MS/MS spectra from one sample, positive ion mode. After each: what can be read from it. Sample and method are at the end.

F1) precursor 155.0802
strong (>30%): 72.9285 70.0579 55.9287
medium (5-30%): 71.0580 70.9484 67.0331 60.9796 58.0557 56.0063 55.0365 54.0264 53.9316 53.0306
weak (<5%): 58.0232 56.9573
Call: Ion formula C7H11N2O2+; adduct and structure open. This scan alone may not settle the call. Much of the strong signal is not assigned to this ion. tR 0.5 min.

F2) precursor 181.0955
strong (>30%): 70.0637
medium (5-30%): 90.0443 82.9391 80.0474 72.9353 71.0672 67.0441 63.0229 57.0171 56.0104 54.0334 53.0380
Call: Ion formula C9H13N2O2+; adduct and structure open. This scan alone may not settle the call. Estimated probability 0.97. tR 0.6 min.
Peak assignments: m/z 70.0637 C4H8N+; m/z 63.0229 C5H3+; m/z 54.0334 C3H4N+; m/z 53.0380 C4H5+

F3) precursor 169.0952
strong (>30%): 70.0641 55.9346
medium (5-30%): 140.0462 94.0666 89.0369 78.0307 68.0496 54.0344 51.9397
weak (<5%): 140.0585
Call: Likely formula C8H12N2O2 ([M+H]+, ion C8H13N2O2+). Estimated probability 0.80. tR 0.7 min.
Peak assignments: m/z 89.0369 C7H5+; m/z 70.0641 C4H8N+; m/z 68.0496 C4H6N+; m/z 54.0344 C3H4N+

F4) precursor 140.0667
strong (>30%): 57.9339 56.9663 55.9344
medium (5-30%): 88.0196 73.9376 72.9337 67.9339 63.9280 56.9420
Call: Reads as inorganic or metal-containing ion. Estimated probability 0.80. tR 0.7 min.

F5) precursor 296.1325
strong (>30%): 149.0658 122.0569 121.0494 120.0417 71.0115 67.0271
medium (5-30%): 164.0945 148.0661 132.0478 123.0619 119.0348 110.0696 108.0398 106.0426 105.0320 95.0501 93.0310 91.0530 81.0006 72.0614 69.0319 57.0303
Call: [M+H]+ of C12H17N5O4; best candidate, uncertain: N6,N6-Dimethyladenosine, CN(C)c1ncnc2c1ncn2C1OC(CO)C(O)C1O. Class: Purine nucleosides. Estimated probability 0.61. tR 0.8 min.
Possible structures for C12H17N5O4 [M+H]+ (probability): 0.61 N6,N6-Dimethyladenosine, CN(C)c1ncnc2c1ncn2C1OC(CO)C(O)C1O; 0.05 N(6),2'-O-dimethyladenosine, CNc1ncnc2c1ncn2C1OC(CO)C(O)C1OC; 0.34 other
Peak assignments: m/z 110.0696 C5H8N3+; m/z 95.0501 C6H7O+; m/z 91.0530 C7H7+; m/z 71.0115 C3H3O2+

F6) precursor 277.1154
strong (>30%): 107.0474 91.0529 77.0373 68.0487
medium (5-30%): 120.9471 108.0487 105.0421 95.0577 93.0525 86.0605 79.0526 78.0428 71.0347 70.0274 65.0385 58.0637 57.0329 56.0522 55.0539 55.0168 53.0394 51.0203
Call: [M+H]+ of C14H16N2O4; a weak lead is cyclo(3-Hydroxy-Pro-Tyr), O=C1NC(Cc2ccc(O)cc2)C(=O)N2CC(O)CC12 or something close to it. Class: Carboxylic acids and derivatives. Estimated probability 0.62. tR 0.8 min.
Possible structures for C14H16N2O4 [M+H]+ (probability): 0.62 cyclo(3-Hydroxy-Pro-Tyr), O=C1NC(Cc2ccc(O)cc2)C(=O)N2CC(O)CC12; 0.38 other
Peak assignments: m/z 107.0474 C7H7O+; m/z 91.0529 C7H7+; m/z 86.0605 C4H8NO+; m/z 79.0526 C6H7+; m/z 77.0373 C6H5+; m/z 70.0274 C3H4NO+; m/z 68.0487 C4H6N+; m/z 65.0385 C5H5+; m/z 58.0637 C3H8N+; m/z 57.0329 C3H5O+; m/z 55.0539 C4H7+; m/z 55.0168 C3H3O+; m/z 53.0394 C4H5+

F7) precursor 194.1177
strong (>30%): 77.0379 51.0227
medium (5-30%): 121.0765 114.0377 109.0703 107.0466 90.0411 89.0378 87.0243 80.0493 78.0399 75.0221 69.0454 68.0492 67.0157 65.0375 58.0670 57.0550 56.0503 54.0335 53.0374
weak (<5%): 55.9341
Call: Likely formula C11H15NO2 ([M+H]+, ion C11H16NO2+). Estimated probability 0.87. tR 0.9 min.
Peak assignments: m/z 89.0378 C7H5+; m/z 80.0493 C5H6N+; m/z 77.0379 C6H5+; m/z 68.0492 C4H6N+; m/z 65.0375 C5H5+; m/z 56.0503 C3H6N+; m/z 54.0335 C3H4N+; m/z 53.0374 C4H5+; m/z 51.0227 C4H3+

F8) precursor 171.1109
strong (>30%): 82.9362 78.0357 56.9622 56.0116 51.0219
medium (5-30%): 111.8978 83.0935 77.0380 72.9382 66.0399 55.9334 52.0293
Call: Likely formula C8H14N2O2 ([M+H]+, ion C8H15N2O2+). This scan alone may not settle the call. Estimated probability 0.83. tR 0.9 min.
Peak assignments: m/z 77.0380 C6H5+; m/z 56.0116 C2H2NO+; m/z 51.0219 C4H3+

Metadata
Sample origin: Antarctic bacteria
Instrument: Agilent QTOF
Sample: medium: CGA
Dataset: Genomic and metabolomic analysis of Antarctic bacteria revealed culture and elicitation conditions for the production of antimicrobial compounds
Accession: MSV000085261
